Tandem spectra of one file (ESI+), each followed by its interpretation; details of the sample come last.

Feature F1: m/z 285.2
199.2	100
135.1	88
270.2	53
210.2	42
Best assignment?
Ion formula probably C17H33O3+. Eluted at 303 s.

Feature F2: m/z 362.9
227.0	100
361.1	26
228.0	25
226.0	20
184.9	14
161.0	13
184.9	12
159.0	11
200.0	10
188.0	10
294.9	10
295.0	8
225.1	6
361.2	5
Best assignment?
Likely inorganic or metal-containing ion. Eluted at 565 s.

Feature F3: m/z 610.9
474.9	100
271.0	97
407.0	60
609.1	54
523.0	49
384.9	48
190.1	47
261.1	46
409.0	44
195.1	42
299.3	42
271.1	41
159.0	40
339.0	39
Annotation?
Likely inorganic or metal-containing ion. Eluted at 579 s.

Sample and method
Sample origin: Homo sapiens
MS platform: maXis
Clinical group: healthy
Material: skin swab
Extract: ethanol-water (1:1)
Method: electrospray ionization (positive), C18 reverse phase, maXis Impact
Title: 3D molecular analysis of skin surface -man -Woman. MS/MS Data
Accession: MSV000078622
